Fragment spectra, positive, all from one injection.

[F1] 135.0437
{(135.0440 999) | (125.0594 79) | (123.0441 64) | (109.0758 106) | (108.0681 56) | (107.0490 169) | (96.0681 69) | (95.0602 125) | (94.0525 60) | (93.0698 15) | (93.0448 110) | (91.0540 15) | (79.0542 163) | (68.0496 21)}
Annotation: Ion formula C8H7O2+; adduct and structure open. Retention time: 677 s.

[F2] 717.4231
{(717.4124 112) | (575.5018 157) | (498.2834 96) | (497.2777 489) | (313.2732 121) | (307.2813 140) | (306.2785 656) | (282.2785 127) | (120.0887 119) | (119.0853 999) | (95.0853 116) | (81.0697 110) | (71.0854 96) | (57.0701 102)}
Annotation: Low-mass fragments fit 119.0853 C9H11+, 95.0853 C7H11+, 81.0697 C6H9+, 71.0854 C5H11+, 57.0701 C4H9+. Retention time: 620 s.

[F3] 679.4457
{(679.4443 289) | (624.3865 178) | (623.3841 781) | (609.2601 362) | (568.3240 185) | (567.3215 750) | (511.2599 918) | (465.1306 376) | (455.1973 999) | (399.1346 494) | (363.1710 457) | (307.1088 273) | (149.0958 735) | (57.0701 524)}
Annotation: Neutral losses: C4H8 to 623.3841. Low-mass fragments fit 149.0958 C10H13O+, 57.0701 C4H9+. Retention time: 645 s.

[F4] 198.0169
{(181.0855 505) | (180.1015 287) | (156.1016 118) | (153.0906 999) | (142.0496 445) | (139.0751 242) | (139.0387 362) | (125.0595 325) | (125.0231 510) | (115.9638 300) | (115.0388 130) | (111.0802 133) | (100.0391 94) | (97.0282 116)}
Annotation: Low-mass fragments fit 125.0231 C6H5O3+, 115.0388 C5H7O3+, 100.0391 C4H6NO2+. Retention time: 728 s.

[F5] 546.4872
{(528.4760 195) "C35H62NO2+ (H2O lost)" | (510.4660 201) "C35H60NO+ (2 H2O lost)" | (276.2680 999) "C19H34N+" | (259.2416 170) "C19H31+" | (252.2317 604) "C16H30NO+" | (133.1009 154) "C10H13+" | (109.1010 146) "C8H13+" | (105.0697 160) "C8H9+" | (97.1010 165) "C7H13+" | (95.0854 256) "C7H11+" | (83.0854 189) "C6H11+" | (81.0698 235) "C6H9+" | (79.0541 131) "C6H7+" | (69.0699 306) "C5H9+"}
Annotation: Tentatively the lipid Cer 35:3;O3 (C35H65NO4, [M+H-H2O]+). Confidence 0.75. Retention time: 607 s.

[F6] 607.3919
{(607.3893 138) "precursor" | (552.3307 92) | (551.3273 471) "C34H48O4P+ (C4H8 lost)" | (496.2679 159) | (495.2645 999) "C30H40O4P+ (C8H16 lost)" | (440.2054 85) | (439.2019 603) "C26H32O4P+ (C12H24 lost)" | (384.1429 51) | (383.1394 438) "C22H24O4P+" | (328.0804 22) | (327.0769 250) "C18H16O4P+" | (57.0701 150) "C4H9+"}
Annotation: Ion C38H56O4P+, likely [M+H]+ of C38H55O4P; structure open. Confidence 0.85. Retention time: 675 s.
Chance of each structure for C38H55O4P [M+H]+: CC(C)(C)c1ccc(OP(=O)(Oc2ccc(C(C)(C)C)cc2C(C)(C)C)Oc2ccc(C(C)(C)C)cc2C(C)(C)C)cc1 (in silico) (0.20) | other (0.80)

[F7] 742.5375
{(601.5187 145) "C39H69O4+ (C2H8NO4P lost)" | (339.2881 186) "C21H39O3+" | (337.2731 93) "C21H37O3+" | (309.2976 95) | (308.2939 562) "C20H38NO+" | (307.2814 174) | (306.2784 999) "C20H36NO+" | (251.0909 270) "C13H15O5+" | (109.1011 75) "C8H13+" | (95.0853 146) "C7H11+" | (81.0697 124) "C6H9+" | (69.0699 88) "C5H9+" | (67.0542 75) "C5H7+" | (57.0701 76) "C4H9+"}
Annotation: [M+H]+ of C41H76NO8P; a weak lead is LNAPE 18:1/N-18:2, CCCCCC=CCC=CCCCCCCCC(=O)NCCOP(=O)(O)OCC(O)COC(=O)CCCCCCCC=CCCCCCCCC or something close to it. Likely class: Glycerophospholipids. Confidence 0.54. Retention time: 622 s.
Chance of each structure for C41H76NO8P [M+H]+: LNAPE 18:1/N-18:2, CCCCCC=CCC=CCCCCCCCC(=O)NCCOP(=O)(O)OCC(O)COC(=O)CCCCCCCC=CCCCCCCCC (0.54) | other (0.46)

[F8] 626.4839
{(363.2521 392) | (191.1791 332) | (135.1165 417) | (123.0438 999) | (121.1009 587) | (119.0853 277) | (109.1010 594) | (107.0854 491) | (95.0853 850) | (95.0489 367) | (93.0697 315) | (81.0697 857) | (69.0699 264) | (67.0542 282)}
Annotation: Low-mass fragments fit 135.1165 C10H15+, 123.0438 C7H7O2+, 119.0853 C9H11+, 109.1010 C8H13+, 107.0854 C8H11+, 95.0853 C7H11+, 95.0489 C6H7O+, 93.0697 C7H9+, 81.0697 C6H9+, 69.0699 C5H9+, 67.0542 C5H7+. Retention time: 630 s.

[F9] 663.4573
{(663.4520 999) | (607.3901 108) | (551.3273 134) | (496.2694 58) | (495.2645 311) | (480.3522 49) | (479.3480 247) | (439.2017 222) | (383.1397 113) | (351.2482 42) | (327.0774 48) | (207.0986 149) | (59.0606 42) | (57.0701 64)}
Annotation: Low-mass fragments fit 59.0606 C2H7N2+, 57.0701 C4H9+. Retention time: 621 s.

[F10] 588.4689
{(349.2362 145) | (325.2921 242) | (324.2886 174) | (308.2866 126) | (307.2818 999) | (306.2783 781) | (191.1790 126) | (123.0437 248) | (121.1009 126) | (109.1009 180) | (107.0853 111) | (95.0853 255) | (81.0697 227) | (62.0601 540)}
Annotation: Low-mass fragments fit 123.0437 C7H7O2+, 109.1009 C8H13+, 107.0853 C8H11+, 95.0853 C7H11+, 81.0697 C6H9+, 62.0601 C2H8NO+. Retention time: 649 s.

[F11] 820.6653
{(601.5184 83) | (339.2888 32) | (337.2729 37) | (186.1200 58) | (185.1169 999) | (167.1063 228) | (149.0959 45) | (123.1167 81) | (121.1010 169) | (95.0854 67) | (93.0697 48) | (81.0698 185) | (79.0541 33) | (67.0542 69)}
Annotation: Low-mass fragments fit 123.1167 C9H15+, 95.0854 C7H11+, 81.0698 C6H9+, 67.0542 C5H7+. Retention time: 707 s.

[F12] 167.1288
{(167.1287 71) "precursor" | (150.1021 65) "C8H12N3+ (NH3 lost)" | (149.0962 44) | (126.0853 38) | (125.0819 999) "C5H9N4+ (C3H6 lost)" | (125.0599 116) | (124.0867 104) "C6H10N3+ (C2H5N lost)" | (121.1009 96) | (111.0438 39) | (109.0757 43) "C6H9N2+ (C2H6N2 lost)" | (97.0647 27) | (93.0696 39) | (83.0601 33) | (79.0542 75) "C6H7+ (C2H8N4 lost)"}
Annotation: Ion C8H15N4+, likely [M+H]+ of C8H14N4; structure open. Confidence 0.85. Retention time: 656 s.

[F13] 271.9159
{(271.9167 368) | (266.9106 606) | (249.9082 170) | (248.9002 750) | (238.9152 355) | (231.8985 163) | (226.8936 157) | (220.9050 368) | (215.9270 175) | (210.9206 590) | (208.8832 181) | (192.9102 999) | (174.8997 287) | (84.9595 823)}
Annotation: Likely inorganic or metal-containing ion. Confidence 0.80. Retention time: 739 s.

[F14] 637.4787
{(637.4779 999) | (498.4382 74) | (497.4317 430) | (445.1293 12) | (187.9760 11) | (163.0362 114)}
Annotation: Formula candidates: C39H66NaO5+, score 0.15. Retention time: 691 s.

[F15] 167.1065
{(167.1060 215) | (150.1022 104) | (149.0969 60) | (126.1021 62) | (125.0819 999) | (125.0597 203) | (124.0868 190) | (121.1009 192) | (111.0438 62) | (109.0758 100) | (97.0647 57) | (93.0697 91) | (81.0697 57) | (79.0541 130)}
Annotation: Ion C10H15O2+, likely [M+H]+ of C10H14O2; structure open. Retention time: 622 s.

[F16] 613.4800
{(613.4810 706) "precursor" | (277.2156 999) "C18H29O2+" | (161.1321 195) "C12H17+" | (151.1115 345) "C10H15O+" | (133.1010 186) "C10H13+" | (109.1010 241) "C8H13+" | (107.0853 236) "C8H11+" | (95.0853 373) "C7H11+" | (95.0490 200) "C6H7O+" | (93.0697 335) "C7H9+" | (81.0697 515) "C6H9+" | (79.0541 208) "C6H7+" | (69.0698 252) "C5H9+" | (67.0542 436) "C5H7+"}
Annotation: Best ion formula, uncertain: C39H65O5+. Retention time: 603 s.

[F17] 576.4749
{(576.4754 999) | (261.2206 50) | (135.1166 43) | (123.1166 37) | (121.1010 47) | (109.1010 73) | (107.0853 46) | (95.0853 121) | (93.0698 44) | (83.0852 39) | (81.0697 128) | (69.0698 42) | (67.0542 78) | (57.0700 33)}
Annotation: Low-mass fragments fit 135.1166 C10H15+, 123.1166 C9H15+, 109.1010 C8H13+, 107.0853 C8H11+, 95.0853 C7H11+, 93.0698 C7H9+, 83.0852 C6H11+, 81.0697 C6H9+, 69.0698 C5H9+, 67.0542 C5H7+, 57.0700 C4H9+. Formula candidates: C39H62NO2+, score 0.39. Retention time: 618 s.

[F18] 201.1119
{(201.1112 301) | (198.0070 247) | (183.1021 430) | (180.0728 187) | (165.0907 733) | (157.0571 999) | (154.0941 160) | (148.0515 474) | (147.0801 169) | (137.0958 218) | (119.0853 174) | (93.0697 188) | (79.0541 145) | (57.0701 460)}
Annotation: Ion C10H17O4+, likely [M+H]+ of C10H16O4; structure open. Retention time: 733 s.

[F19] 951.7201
{(951.7207 999) "precursor" | (671.4830 143) "C39H68NaO7+" | (669.4675 81) "C39H66NaO7+" | (653.4728 64) "C39H66NaO6+" | (353.2290 81) "C18H34NaO5+" | (351.2129 74) "C18H32NaO5+" | (335.2184 78) "C18H32NaO4+" | (121.1009 54) | (109.1008 96) "C8H13+" | (95.0853 139) "C7H11+" | (83.0856 54) "C6H11+" | (81.0698 99) "C6H9+" | (69.0700 52) "C5H9+" | (67.0542 89) "C5H7+"}
Annotation: Best ion formula, uncertain: C57H100NaO9+. Retention time: 641 s.

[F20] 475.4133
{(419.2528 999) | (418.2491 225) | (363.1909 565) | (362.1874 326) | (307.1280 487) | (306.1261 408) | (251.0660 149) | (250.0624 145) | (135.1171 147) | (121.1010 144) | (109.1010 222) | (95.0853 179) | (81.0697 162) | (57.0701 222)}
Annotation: Best ion formula, uncertain: C31H55O3+. Much of the strong signal is not assigned to this ion. Retention time: 640 s.

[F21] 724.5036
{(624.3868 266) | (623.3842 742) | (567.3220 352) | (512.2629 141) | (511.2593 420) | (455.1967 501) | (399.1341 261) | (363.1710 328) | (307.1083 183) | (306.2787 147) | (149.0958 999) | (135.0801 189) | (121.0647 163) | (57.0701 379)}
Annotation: Low-mass fragments fit 149.0958 C10H13O+, 135.0801 C9H11O+, 121.0647 C8H9O+, 57.0701 C4H9+. Retention time: 645 s.

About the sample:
Organism: Alternaria
Acquired on: Q Exactive
This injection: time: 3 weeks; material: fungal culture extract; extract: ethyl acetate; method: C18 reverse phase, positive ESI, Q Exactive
Title: Chemical and Genetic Fungal Diversity
